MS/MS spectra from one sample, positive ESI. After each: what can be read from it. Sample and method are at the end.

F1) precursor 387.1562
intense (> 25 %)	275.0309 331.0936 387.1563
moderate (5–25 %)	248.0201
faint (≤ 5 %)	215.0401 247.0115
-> Losses from the precursor: C4H8 to 331.0936. Assigned ions: 331.0936 C17H19N2OS2+, 275.0309 C13H11N2OS2+, 248.0201 C12H10NOS2+. Tentative composition C21H27N2OS2+. It comes off at 8.2 min.

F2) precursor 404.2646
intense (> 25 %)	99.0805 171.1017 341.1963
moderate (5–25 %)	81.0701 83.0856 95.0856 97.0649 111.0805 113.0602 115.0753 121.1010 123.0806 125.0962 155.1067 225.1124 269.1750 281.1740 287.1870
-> Peaks explained: 341.1963 C18H29O6+, 171.1017 C9H15O3+, 155.1067 C9H15O2+, 99.0805 C6H11O+, 97.0649 C6H9O+, 81.0701 C6H9+. C20H38NO7+; most likely C20H34O7 as [M+NH4]+. No structure assigned. It comes off at 8.4 min.

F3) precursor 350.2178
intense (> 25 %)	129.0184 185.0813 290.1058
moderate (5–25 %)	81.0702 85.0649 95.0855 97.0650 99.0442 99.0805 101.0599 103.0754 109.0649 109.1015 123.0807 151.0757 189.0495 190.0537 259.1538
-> Tentative composition C16H32NO7+. This ion alone may not settle the call. It comes off at 8.5 min.

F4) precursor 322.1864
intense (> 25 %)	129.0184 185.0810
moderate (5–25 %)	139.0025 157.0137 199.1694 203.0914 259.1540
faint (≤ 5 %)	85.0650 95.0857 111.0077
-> Main product ions: 259.1540 C13H23O5+, 203.0914 C9H15O5+, 199.1694 C12H23O2+, 157.0137 C6H5O5+, 129.0184 C5H5O4+, 111.0077 C5H3O3+. Tentatively 1,3-Dibutyl citrate, CCCCOC(=O)CC(O)(CC(=O)OCCCC)C(=O)O or a related isomer (C14H24O7, [M+NH4]+). Likely class: Carboxylic acids and derivatives. It comes off at 8.5 min.
Candidates for C14H24O7 [M+NH4]+, with the chance of each: 1,3-Dibutyl citrate, CCCCOC(=O)CC(O)(CC(=O)OCCCC)C(=O)O: 0.28 | 5-butoxy-3-butoxycarbonyl-3-hydroxy-5-oxopentanoic acid, CCCCOC(=O)CC(O)(CC(=O)O)C(=O)OCCCC: 0.09 | not listed: 0.63

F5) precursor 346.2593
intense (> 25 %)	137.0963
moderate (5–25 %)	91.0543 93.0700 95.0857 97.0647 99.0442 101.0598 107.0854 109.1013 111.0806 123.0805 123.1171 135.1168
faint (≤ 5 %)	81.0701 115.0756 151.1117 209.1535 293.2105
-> Fragments: 137.0963 C9H13O+, 135.1168 C10H15+, 111.0806 C7H11O+, 109.1013 C8H13+. Tentative composition C18H36NO5+. It comes off at 8.8 min.

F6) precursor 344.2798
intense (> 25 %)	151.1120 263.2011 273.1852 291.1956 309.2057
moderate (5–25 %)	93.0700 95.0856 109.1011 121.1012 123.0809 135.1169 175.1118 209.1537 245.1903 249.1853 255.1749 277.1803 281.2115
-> The ion is C19H38NO4+. This ion alone may not settle the call. Much of the strong signal is not assigned to this ion. It comes off at 8.9 min.

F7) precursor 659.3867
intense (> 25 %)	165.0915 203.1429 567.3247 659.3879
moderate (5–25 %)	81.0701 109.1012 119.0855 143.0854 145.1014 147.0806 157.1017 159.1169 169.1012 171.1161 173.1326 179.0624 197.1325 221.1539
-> By mass alone: 165.0915 C10H13O2+, 143.0854 C11H11+, 119.0855 C9H11+. Ranked ion formulas (unconfirmed): C41H56O5P+ (91% of fragment height). It comes off at 9.4 min.

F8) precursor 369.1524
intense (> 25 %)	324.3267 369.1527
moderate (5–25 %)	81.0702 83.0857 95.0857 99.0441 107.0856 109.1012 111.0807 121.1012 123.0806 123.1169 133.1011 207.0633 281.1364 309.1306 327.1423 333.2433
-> Losses from the precursor: C2H2O to 327.1423, C2H4O2 to 309.1306. Peaks explained: 327.1423 C14H24NaO7+, 309.1306 C14H22NaO6+, 281.1364 C13H22NaO5+, 95.0857 C7H11+. C16H26NaO8+; most likely C16H26O8 as [M+Na]+. No structure assigned. It comes off at 9.5 min.

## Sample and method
Source given for the study: Ocean Environmental Samples
MS platform: Q Exactive
Sample metadata: method: Q Exactive LC-MS
Data set: 220420 PlumesBlooms EnvMetabOrbi
